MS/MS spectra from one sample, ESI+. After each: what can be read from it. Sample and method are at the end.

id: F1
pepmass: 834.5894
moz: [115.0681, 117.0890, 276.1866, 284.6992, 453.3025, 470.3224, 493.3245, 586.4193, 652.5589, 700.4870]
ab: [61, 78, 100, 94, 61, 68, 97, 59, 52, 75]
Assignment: Best ion formula, uncertain: C48H85NO8P+. A better scan would help confirm this. (p = 0.71). tR 1491 s.
Peak formulas, by exact mass: 117.0890 = C6H13O2+; 493.3245 = C25H50O7P+; 586.4193 = C32H61NO6P+; 700.4870 = C38H71NO8P+

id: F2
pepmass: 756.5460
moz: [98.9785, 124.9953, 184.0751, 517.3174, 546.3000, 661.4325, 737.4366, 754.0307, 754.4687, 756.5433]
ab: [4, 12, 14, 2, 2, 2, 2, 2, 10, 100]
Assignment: Likely the lipid PC 34:3 (C42H78NO8P, [M+H]+). tR 1427 s.

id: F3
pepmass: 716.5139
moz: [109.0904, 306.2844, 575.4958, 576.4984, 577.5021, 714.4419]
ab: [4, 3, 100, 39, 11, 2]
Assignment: A weak lead: PE 34:2, C39H74NO8P, [M+H]+. (p = 0.53). tR 1415 s.

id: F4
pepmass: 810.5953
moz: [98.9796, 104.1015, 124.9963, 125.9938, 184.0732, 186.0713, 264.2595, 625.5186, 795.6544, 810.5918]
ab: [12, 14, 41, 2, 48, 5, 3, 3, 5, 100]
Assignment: [M+H]+ of PC 38:4, C46H84NO8P. tR 1393 s.

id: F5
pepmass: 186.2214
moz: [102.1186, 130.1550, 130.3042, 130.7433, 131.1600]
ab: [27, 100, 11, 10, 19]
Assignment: The ion is C12H28N+. Some main peaks are unassigned, so the spectrum may be mixed. tR 1472 s.

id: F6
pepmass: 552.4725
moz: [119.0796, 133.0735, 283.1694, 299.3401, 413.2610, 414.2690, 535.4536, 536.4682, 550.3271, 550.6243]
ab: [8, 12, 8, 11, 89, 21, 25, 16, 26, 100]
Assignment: Small ions: 119.0796 C4H11N2O2+. tR 1400 s.

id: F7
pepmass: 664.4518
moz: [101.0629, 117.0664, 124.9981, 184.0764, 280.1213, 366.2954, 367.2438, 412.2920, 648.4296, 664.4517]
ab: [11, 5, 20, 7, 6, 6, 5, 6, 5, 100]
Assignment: Unassigned. tR 1530 s.

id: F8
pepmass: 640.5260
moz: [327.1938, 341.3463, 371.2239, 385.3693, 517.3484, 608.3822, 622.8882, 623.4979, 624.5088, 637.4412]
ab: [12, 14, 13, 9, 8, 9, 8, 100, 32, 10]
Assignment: Neutral losses: NH3 to 623.4979. tR 1395 s.

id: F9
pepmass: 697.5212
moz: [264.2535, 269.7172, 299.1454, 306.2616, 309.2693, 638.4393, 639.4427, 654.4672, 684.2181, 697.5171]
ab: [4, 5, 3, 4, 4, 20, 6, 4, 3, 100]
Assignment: Unknown. tR 1467 s.

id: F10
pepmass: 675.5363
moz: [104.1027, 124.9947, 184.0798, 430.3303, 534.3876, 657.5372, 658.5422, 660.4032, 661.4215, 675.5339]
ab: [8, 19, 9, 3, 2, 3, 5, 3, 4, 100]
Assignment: Best ion formula, uncertain: C37H76N2O6P+. A better scan would help confirm this. tR 1486 s.

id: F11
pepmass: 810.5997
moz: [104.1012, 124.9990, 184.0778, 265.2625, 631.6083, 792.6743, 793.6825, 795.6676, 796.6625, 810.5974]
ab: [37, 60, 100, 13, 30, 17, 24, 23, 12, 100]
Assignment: Best ion formula, uncertain: C46H85NO8P+. Some main peaks are unassigned, so the spectrum may be mixed. tR 1414 s.

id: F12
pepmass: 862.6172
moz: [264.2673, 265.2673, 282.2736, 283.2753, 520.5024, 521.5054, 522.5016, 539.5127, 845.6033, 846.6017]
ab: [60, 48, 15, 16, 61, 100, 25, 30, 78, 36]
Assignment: The ion is C46H88NO13+. Class: Sphingolipids. (p = 0.94). tR 1435 s.
Peak formulas, by exact mass: 264.2673 = C18H34N+; 520.5024 = C34H66NO2+; 845.6033 = C46H85O13+

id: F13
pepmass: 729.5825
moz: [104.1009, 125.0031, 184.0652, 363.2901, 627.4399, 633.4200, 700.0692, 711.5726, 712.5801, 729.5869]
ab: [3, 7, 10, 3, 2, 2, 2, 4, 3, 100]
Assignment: A weak lead: SM 36:2;O2, C41H81N2O6P, [M+H]+. A better scan would help confirm this. (p = 0.59). tR 1444 s.
Peak formulas, by exact mass: 711.5726 = C41H80N2O5P+; 729.5869 = C41H82N2O6P+ (precursor)

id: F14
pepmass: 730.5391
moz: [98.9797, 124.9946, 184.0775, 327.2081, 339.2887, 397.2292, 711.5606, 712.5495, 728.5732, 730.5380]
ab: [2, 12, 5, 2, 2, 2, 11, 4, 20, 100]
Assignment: Best ion formula, uncertain: C40H77NO8P+. tR 1390 s.

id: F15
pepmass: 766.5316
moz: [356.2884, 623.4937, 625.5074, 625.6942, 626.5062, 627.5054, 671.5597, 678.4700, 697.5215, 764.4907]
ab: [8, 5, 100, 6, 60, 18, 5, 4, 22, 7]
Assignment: A weak lead: PE 38:5, C43H76NO8P, [M+H]+. (p = 0.64). tR 1464 s.
Peak formulas, by exact mass: 627.5054 = C37H72O5P+; 671.5597 = C43H75O5+; 697.5215 = C40H74O7P+

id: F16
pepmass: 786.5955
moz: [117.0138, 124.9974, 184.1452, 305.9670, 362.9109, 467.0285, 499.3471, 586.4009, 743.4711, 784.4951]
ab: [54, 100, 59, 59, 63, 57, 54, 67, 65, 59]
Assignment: Best ion formula, uncertain: C44H85NO8P+. tR 1539 s.

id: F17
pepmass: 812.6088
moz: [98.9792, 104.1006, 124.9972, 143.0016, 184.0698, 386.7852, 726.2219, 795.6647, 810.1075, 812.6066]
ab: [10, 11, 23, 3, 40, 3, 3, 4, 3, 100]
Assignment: The ion is C46H87NO8P+. tR 1447 s.

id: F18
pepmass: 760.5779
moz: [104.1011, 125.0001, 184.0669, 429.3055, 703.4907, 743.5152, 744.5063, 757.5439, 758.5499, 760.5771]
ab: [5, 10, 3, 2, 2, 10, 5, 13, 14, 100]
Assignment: Best ion formula, uncertain: C42H83NO8P+. tR 1466 s.

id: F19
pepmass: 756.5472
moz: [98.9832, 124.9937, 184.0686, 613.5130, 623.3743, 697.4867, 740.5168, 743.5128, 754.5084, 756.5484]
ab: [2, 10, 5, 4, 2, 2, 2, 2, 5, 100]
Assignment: Best ion formula, uncertain: C42H79NO8P+. A better scan would help confirm this. tR 1459 s.

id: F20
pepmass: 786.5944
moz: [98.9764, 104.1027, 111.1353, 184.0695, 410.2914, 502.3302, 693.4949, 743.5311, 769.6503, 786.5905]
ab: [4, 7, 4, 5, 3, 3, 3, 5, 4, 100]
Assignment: Best ion formula, uncertain: C44H85NO8P+. tR 1505 s.

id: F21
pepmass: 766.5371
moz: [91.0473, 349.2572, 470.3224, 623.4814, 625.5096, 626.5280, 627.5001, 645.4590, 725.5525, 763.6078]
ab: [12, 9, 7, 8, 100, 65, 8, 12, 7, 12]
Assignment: Best ion formula, uncertain: C43H77NO8P+. (p = 0.75). tR 1421 s.
Peak formulas, by exact mass: 645.4590 = C39H66O5P+

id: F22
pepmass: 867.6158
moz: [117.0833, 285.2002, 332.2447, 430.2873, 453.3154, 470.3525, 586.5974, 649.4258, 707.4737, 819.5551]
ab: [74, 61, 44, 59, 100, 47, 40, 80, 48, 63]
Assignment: Unassigned. tR 1506 s.

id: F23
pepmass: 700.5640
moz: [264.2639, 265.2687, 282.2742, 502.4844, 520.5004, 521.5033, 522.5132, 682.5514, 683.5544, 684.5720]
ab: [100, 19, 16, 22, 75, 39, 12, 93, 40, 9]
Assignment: Best ion formula, uncertain: C40H78NO8+. A better scan would help confirm this. tR 1493 s.

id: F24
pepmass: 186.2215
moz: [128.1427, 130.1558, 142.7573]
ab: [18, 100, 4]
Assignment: The ion is C12H28N+. A better scan would help confirm this. Some main peaks are unassigned, so the spectrum may be mixed. tR 1535 s.

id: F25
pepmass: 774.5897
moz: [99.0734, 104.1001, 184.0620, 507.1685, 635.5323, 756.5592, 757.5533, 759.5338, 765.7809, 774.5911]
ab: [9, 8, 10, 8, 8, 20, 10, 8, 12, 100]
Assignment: Best ion formula, uncertain: C43H83NO8P+. The selected precursor is its M+2 isotope peak. tR 1457 s.

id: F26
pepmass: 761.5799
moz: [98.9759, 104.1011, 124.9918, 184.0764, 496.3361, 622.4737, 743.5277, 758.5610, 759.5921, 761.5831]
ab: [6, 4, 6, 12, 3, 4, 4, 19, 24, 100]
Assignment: Best ion formula, uncertain: C41H82N2O8P+. tR 1448 s.

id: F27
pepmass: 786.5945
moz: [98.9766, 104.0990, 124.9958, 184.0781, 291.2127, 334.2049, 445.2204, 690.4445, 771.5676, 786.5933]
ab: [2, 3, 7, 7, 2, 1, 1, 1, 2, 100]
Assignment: Best ion formula, uncertain: C44H85NO8P+. tR 1468 s.

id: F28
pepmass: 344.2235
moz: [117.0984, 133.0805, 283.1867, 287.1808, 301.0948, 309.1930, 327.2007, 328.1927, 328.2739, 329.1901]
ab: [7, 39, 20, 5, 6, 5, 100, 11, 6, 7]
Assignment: Tentatively heptaethylene glycol, OCCOCCOCCOCCOCCOCCOCCO (C14H30O8, [M+NH4]+). A better scan would help confirm this. (p = 0.68). tR 1512 s.
Peak formulas, by exact mass: 327.2007 = C14H31O8+; 328.1927 = C13H30NO8+
Candidates for C14H30O8 [M+NH4]+, with the chance of each: 0.68 heptaethylene glycol, OCCOCCOCCOCCOCCOCCOCCO; 0.32 not listed

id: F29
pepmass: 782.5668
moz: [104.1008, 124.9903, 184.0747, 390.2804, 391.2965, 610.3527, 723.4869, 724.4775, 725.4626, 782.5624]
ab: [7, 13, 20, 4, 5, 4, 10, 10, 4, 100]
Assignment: Likely the lipid PC 36:4 (C44H80NO8P, [M+H]+). tR 1387 s.

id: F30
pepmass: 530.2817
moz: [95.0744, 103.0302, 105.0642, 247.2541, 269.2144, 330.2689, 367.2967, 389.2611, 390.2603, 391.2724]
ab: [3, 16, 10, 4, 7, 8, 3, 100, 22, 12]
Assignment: C26H45NO8P+; most likely C26H44NO8P as [M+H]+. No structure assigned. Class: Glycerophospholipids. A better scan would help confirm this. (p = 0.84). tR 1446 s.
Peak formulas, by exact mass: 390.2603 = C23H36NO4+
Candidates for C26H44NO8P [M+H]+, with the chance of each: 0.08 CCCCCC=CCC=CCC=CCC=CCCCC(=O)OC(COC=O)COP(=O)(O)OCCN (in silico); 0.06 CCCCCC=CCC=CCC=CCC=CCCCC(=O)OCC(COP(=O)(O)OCCN)OC=O (in silico); 0.86 not listed

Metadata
Source: Homo sapiens
Acquired on: micrOTOF-Q II
Study design: Hospitalized patients with moderate or severe COVID-19 were enrolled in a randomized trial of chloroquine plus placebo versus chloroquine plus colchicine. Blood samples were profiled by LC-MS metabolomics to describe the clinical profile and systemic inflammation.
Preparation in this study: Venous blood extracted with acetonitrile-methanol (1:1); reverse phase C18 LC, electrospray positive mode on a micrOTOF-Q II.
This injection: clinical group: COVID-19 (SARS-CoV-2), hospitalized; extract: acetonitrile-methanol (1:1); method: reverse phase C18, ESI positive, micrOTOF-Q II; material: blood
Title: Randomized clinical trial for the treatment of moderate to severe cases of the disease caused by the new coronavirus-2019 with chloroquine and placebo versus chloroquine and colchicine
Tags: SARS-CoV-2, Covid-19, chloroquine, colchicine, CoronaMassKB
